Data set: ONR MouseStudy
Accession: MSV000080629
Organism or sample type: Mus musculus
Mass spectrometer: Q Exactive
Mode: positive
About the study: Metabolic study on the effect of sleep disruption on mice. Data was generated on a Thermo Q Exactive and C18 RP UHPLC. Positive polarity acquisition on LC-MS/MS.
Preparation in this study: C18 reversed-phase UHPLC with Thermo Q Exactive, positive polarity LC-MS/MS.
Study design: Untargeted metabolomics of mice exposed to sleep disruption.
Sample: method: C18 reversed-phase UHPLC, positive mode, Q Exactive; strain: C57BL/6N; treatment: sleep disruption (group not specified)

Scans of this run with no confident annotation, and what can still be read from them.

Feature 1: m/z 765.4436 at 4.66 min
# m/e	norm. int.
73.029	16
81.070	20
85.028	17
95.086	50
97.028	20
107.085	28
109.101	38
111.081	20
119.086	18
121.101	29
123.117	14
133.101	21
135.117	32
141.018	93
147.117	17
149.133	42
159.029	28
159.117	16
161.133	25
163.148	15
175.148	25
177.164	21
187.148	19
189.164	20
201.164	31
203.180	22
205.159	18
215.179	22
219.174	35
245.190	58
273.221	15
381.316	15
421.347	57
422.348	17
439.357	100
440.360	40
[M+H]+ of C41H64O13; a weak lead is CC1(C)CC(=O)C2(C)CCC3(C)C(=CCC4C5(C)CCC(OC6OC(C(=O)O)C(O)C(O)C6OC6OCC(O)C(O)C6O)C(C)(CO)C5CCC43C)C2C1 or something close to it. Confidence 0.51.
Annotated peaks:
  439.357: C30H47O2+
  421.347: C30H45O+
  381.316: C27H41O+
  273.221: C19H29O+
  245.190: C17H25O+
  219.174: C15H23O+
  215.179: C16H23+
  205.159: C14H21O+
  203.180: C15H23+
  201.164: C15H21+
  189.164: C14H21+
  187.148: C14H19+
  177.164: C13H21+
  175.148: C13H19+
  163.148: C12H19+
  161.133: C12H17+
  159.117: C12H15+
  159.029: C6H7O5+
  149.133: C11H17+
  147.117: C11H15+
  141.018: C6H5O4+
  135.117: C10H15+
  133.101: C10H13+
  123.117: C9H15+
  121.101: C9H13+
  119.086: C9H11+
  111.081: C7H11O+
  109.101: C8H13+
  107.085: C8H11+
  97.028: C5H5O2+
  95.086: C7H11+
  85.028: C4H5O2+
  81.070: C6H9+
  73.029: C3H5O2+

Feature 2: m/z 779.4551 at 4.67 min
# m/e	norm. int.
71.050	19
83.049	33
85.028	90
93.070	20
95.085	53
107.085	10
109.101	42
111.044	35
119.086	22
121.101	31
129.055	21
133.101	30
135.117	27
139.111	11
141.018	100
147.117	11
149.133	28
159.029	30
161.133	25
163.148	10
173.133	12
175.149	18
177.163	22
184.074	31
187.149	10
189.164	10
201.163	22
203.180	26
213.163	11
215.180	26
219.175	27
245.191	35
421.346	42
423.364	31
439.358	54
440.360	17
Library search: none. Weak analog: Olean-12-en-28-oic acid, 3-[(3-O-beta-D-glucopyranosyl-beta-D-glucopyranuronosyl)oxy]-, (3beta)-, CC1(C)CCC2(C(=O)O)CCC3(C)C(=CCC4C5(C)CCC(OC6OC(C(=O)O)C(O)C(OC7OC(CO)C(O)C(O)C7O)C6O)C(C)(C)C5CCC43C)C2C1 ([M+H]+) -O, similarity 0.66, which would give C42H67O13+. No confident formula. By mass alone: 173.133 C13H17+, 163.148 C12H19+, 161.133 C12H17+, 149.133 C11H17+, 147.117 C11H15+, 135.117 C10H15+, 133.101 C10H13+, 121.101 C9H13+, 119.086 C9H11+, 109.101 C8H13+, 107.085 C8H11+, 95.085 C7H11+, 93.070 C7H9+, 85.028 C4H5O2+, 83.049 C5H7O+, 71.050 C4H7O+.

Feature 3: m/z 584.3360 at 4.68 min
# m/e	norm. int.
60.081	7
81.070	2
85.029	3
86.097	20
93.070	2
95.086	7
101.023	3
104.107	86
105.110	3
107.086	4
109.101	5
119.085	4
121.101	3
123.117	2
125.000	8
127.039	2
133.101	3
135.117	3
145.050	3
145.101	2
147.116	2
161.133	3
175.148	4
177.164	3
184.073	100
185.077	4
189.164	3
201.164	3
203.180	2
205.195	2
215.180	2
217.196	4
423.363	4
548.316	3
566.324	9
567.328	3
A weak lead: LPC 22:6;O, C30H50NO8P, [M+H]+. Confidence 0.57.
Annotated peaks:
  566.324: C30H49NO7P+ (H2O lost)
  217.196: C16H25+
  184.073: C5H15NO4P+
  125.000: C2H6O4P+
  109.101: C8H13+
  104.107: C5H14NO+
  95.086: C7H11+
  86.097: C5H12N+
  60.081: C3H10N+

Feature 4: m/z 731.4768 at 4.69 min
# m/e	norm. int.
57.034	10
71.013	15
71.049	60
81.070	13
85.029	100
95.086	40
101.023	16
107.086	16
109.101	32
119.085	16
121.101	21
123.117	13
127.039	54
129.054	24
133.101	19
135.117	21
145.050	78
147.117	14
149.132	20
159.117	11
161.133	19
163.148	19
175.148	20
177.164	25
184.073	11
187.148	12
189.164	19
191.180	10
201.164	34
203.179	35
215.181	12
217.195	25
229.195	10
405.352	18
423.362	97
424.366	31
Tentative composition C42H67O10+. Confidence 0.77.
Annotated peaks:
  423.362: C30H47O+
  405.352: C30H45+
  229.195: C17H25+
  217.195: C16H25+
  203.179: C15H23+
  201.164: C15H21+
  191.180: C14H23+
  189.164: C14H21+
  187.148: C14H19+
  184.073: C9H12O4+•
  177.164: C13H21+
  175.148: C13H19+
  163.148: C12H19+
  161.133: C12H17+
  159.117: C12H15+
  149.132: C11H17+
  147.117: C11H15+
  145.050: C6H9O4+
  135.117: C10H15+
  133.101: C10H13+
  129.054: C6H9O3+
  127.039: C6H7O3+
  123.117: C9H15+
  121.101: C9H13+
  119.085: C9H11+
  109.101: C8H13+
  107.086: C8H11+
  101.023: C4H5O3+
  95.086: C7H11+
  85.029: C4H5O2+
  81.070: C6H9+
  71.049: C4H7O+
  71.013: C3H3O2+
  57.034: C3H5O+

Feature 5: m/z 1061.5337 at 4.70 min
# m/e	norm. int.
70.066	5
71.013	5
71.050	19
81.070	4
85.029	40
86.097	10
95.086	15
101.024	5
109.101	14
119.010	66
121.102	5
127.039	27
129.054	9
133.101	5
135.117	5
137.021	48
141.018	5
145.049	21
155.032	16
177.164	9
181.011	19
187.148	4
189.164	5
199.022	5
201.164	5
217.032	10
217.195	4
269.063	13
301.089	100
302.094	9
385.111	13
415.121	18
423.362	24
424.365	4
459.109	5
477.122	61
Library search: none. No confident formula. By mass alone: 135.117 C10H15+, 109.101 C8H13+, 95.086 C7H11+, 86.097 C5H12N+, 85.029 C4H5O2+, 71.050 C4H7O+, 71.013 C3H3O2+.

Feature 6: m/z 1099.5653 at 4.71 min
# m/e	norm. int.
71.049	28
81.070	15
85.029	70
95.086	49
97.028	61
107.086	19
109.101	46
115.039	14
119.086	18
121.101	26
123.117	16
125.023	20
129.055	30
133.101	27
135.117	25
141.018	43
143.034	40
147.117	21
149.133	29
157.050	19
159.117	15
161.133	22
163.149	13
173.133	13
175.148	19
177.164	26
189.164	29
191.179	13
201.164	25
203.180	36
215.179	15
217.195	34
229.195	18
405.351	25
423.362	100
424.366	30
Tentative composition C55H87O22+. Confidence 0.86.
Annotated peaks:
  423.362: C30H47O+
  405.351: C30H45+
  229.195: C17H25+
  217.195: C16H25+
  215.179: C16H23+
  203.180: C15H23+
  201.164: C15H21+
  191.179: C14H23+
  189.164: C14H21+
  177.164: C13H21+
  175.148: C13H19+
  173.133: C13H17+
  163.149: C12H19+
  161.133: C12H17+
  159.117: C12H15+
  157.050: C7H9O4+
  149.133: C11H17+
  147.117: C11H15+
  143.034: C6H7O4+
  141.018: C6H5O4+
  135.117: C10H15+
  133.101: C10H13+
  129.055: C6H9O3+
  125.023: C6H5O3+
  123.117: C9H15+
  121.101: C9H13+
  119.086: C9H11+
  115.039: C5H7O3+
  109.101: C8H13+
  107.086: C8H11+
  97.028: C5H5O2+
  95.086: C7H11+
  85.029: C4H5O2+
  81.070: C6H9+
  71.049: C4H7O+

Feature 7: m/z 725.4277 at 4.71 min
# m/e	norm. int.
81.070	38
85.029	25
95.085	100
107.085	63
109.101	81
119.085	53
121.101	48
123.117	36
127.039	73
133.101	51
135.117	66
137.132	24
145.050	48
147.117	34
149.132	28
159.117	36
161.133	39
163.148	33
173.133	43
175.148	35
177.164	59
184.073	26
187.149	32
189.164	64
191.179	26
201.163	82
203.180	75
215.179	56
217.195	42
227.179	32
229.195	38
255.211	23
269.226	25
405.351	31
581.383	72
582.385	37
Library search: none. Tentative formulas, best first: C42H61O10+ (100% of fragment height). By mass alone: 173.133 C13H17+, 163.148 C12H19+, 161.133 C12H17+, 159.117 C12H15+, 149.132 C11H17+, 147.117 C11H15+, 137.132 C10H17+, 135.117 C10H15+, 133.101 C10H13+, 123.117 C9H15+, 121.101 C9H13+, 119.085 C9H11+, 109.101 C8H13+, 107.085 C8H11+, 95.085 C7H11+, 85.029 C4H5O2+, 81.070 C6H9+.

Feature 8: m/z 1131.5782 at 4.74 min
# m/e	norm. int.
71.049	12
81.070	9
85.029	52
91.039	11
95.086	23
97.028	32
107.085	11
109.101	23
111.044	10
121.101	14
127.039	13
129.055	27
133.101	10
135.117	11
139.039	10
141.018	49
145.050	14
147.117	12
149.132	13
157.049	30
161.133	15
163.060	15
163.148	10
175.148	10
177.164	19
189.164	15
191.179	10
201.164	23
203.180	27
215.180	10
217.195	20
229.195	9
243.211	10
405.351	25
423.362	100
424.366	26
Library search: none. No confident formula. By mass alone: 163.148 C12H19+, 161.133 C12H17+, 149.132 C11H17+, 147.117 C11H15+, 135.117 C10H15+, 133.101 C10H13+, 121.101 C9H13+, 109.101 C8H13+, 107.085 C8H11+, 95.086 C7H11+, 91.039 C3H7O3+, 85.029 C4H5O2+, 81.070 C6H9+, 71.049 C4H7O+.

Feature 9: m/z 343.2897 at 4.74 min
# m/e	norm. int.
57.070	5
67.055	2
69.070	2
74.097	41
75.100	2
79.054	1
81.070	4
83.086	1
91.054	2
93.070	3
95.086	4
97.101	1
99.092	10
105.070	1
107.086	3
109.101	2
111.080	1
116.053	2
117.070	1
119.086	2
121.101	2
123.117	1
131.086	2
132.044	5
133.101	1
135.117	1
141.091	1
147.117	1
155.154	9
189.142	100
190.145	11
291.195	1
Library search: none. No confident formula. By mass alone: 155.154 C9H19N2+, 99.092 C5H11N2+, 74.097 C4H12N+.

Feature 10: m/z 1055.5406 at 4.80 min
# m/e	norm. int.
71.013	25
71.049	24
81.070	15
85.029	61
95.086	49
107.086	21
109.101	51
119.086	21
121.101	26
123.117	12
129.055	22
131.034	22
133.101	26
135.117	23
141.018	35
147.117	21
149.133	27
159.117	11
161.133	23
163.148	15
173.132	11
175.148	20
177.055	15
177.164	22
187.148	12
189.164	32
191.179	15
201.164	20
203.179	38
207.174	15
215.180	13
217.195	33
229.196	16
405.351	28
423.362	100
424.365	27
Tentative composition C53H83O21+. Confidence 0.70.
Annotated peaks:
  423.362: C30H47O+
  405.351: C30H45+
  229.196: C17H25+
  217.195: C16H25+
  215.180: C16H23+
  207.174: C14H23O+
  203.179: C15H23+
  201.164: C15H21+
  191.179: C14H23+
  189.164: C14H21+
  187.148: C14H19+
  177.164: C13H21+
  177.055: C10H9O3+
  175.148: C13H19+
  173.132: C13H17+
  163.148: C12H19+
  161.133: C12H17+
  159.117: C12H15+
  149.133: C11H17+
  147.117: C11H15+
  141.018: C6H5O4+
  135.117: C10H15+
  133.101: C10H13+
  131.034: C5H7O4+
  129.055: C6H9O3+
  123.117: C9H15+
  121.101: C9H13+
  119.086: C9H11+
  109.101: C8H13+
  107.086: C8H11+
  95.086: C7H11+
  85.029: C4H5O2+
  81.070: C6H9+
  71.049: C4H7O+
  71.013: C3H3O2+

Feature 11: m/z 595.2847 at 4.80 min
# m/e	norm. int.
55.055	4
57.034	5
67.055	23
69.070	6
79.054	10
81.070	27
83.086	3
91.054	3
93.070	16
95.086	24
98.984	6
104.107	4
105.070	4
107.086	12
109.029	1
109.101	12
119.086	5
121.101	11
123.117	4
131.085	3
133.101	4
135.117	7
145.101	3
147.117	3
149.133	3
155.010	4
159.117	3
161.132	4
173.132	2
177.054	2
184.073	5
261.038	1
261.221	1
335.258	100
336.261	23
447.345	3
Likely the lipid LPI 18:3 (C27H47O12P, [M+H]+). Confidence 0.71.
Annotated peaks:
  335.258: C21H35O3+
  135.117: C10H15+
  123.117: C9H15+
  121.101: C9H13+
  119.086: C9H11+
  109.101: C8H13+
  107.086: C8H11+
  105.070: C8H9+
  98.984: H4O4P+
  95.086: C7H11+
  93.070: C7H9+
  81.070: C6H9+
  79.054: C6H7+
  69.070: C5H9+
  67.055: C5H7+
  57.034: C3H5O+

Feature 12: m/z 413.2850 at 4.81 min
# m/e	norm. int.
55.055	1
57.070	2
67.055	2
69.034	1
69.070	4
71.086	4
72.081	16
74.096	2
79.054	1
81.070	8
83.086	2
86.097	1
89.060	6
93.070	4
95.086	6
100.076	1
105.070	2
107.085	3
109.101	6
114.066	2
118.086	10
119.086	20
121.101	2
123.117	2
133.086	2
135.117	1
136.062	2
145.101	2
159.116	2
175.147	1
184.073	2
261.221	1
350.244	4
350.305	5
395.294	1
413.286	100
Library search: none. No confident formula. By mass alone: 159.116 C12H15+, 145.101 C11H13+, 135.117 C10H15+, 123.117 C9H15+, 121.101 C9H13+, 119.086 C9H11+, 118.086 C5H12NO2+, 109.101 C8H13+, 107.085 C8H11+, 105.070 C8H9+, 95.086 C7H11+, 93.070 C7H9+, 89.060 C4H9O2+, 86.097 C5H12N+, 83.086 C6H11+, 81.070 C6H9+, 79.054 C6H7+, 74.096 C4H12N+, 72.081 C4H10N+, 71.086 C5H11+, 69.070 C5H9+, 69.034 C4H5O+, 67.055 C5H7+, 57.070 C4H9+, 55.055 C4H7+.

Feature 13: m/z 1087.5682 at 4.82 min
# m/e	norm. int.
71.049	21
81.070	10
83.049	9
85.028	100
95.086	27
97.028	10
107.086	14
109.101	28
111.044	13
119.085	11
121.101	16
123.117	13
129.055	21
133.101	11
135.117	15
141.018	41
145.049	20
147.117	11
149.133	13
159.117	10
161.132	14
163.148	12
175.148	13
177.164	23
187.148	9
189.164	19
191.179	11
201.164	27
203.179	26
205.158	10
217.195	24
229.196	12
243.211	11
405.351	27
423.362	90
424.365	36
Likely formula C54H88O23 ([M+H-H2O]+, ion C54H87O22+). Confidence 0.87.
Ranked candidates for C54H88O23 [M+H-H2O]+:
  Primulic acid, CC1OC(OC2C(OC3CCC4(C)C(CCC5(C)C4CC=C4C6CC(C)(C)CCC6(CO)C(O)CC45C)C3(C)C)OC(C(=O)O)C(OC3OC(COC4OC(CO)C(O)C(O)C4O)C(O)C(O)C3O)C2O)C(O)C(O)C1O 20%
  something else 80%
Annotated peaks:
  423.362: C30H47O+
  405.351: C30H45+
  243.211: C18H27+
  229.196: C17H25+
  217.195: C16H25+
  205.158: C14H21O+
  203.179: C15H23+
  201.164: C15H21+
  191.179: C14H23+
  189.164: C14H21+
  187.148: C14H19+
  177.164: C13H21+
  175.148: C13H19+
  163.148: C12H19+
  161.132: C12H17+
  159.117: C12H15+
  149.133: C11H17+
  147.117: C11H15+
  145.049: C6H9O4+
  141.018: C6H5O4+
  135.117: C10H15+
  133.101: C10H13+
  129.055: C6H9O3+
  123.117: C9H15+
  121.101: C9H13+
  119.085: C9H11+
  111.044: C6H7O2+
  109.101: C8H13+
  107.086: C8H11+
  97.028: C5H5O2+
  95.086: C7H11+
  85.028: C4H5O2+
  83.049: C5H7O+
  81.070: C6H9+
  71.049: C4H7O+

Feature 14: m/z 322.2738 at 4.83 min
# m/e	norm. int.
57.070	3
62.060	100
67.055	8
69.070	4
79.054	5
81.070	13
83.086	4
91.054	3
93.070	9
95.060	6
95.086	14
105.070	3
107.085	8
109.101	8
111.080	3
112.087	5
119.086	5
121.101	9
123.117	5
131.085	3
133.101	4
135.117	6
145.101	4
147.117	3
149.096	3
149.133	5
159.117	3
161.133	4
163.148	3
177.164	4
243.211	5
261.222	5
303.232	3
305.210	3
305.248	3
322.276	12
A weak lead: NAE 18:3, C20H35NO2, [M+H]+. Confidence 0.96.
Annotated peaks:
  322.276: precursor
  261.222: C18H29O+ (C2H7NO lost)
  243.211: C18H27+ (C2H9NO2 lost)
  149.133: C11H17+
  135.117: C10H15+
  123.117: C9H15+
  121.101: C9H13+
  119.086: C9H11+
  109.101: C8H13+
  107.085: C8H11+
  95.086: C7H11+
  93.070: C7H9+
  81.070: C6H9+
  79.054: C6H7+
  69.070: C5H9+
  67.055: C5H7+
  62.060: C2H8NO+

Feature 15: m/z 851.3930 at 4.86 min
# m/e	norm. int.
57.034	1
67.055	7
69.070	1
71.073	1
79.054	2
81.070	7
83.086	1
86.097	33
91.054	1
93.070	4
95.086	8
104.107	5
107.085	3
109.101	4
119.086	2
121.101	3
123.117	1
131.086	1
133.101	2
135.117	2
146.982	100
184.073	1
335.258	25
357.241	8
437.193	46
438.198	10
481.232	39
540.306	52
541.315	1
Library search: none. No confident formula. By mass alone: 104.107 C5H14NO+, 95.086 C7H11+, 86.097 C5H12N+, 81.070 C6H9+, 67.055 C5H7+.

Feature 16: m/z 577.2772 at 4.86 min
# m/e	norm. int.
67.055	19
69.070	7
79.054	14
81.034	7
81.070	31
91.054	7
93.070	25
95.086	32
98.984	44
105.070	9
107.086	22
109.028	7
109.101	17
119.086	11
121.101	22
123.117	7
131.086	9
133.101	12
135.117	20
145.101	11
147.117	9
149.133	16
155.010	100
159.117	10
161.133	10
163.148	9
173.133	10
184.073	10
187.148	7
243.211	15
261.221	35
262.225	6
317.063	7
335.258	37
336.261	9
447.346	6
Tentative composition C27H46O11P+. Confidence 0.78.
Annotated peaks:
  335.258: C21H35O3+
  317.063: C9H18O10P+
  261.221: C18H29O+
  243.211: C18H27+
  187.148: C14H19+
  173.133: C13H17+
  163.148: C12H19+
  161.133: C12H17+
  159.117: C12H15+
  155.010: C3H8O5P+
  149.133: C11H17+
  147.117: C11H15+
  145.101: C11H13+
  135.117: C10H15+
  133.101: C10H13+
  131.086: C10H11+
  123.117: C9H15+
  121.101: C9H13+
  119.086: C9H11+
  109.101: C8H13+
  109.028: C6H5O2+
  107.086: C8H11+
  105.070: C8H9+
  98.984: H4O4P+
  95.086: C7H11+
  93.070: C7H9+
  91.054: C7H7+
  81.070: C6H9+
  81.034: C5H5O+
  79.054: C6H7+
  69.070: C5H9+
  67.055: C5H7+
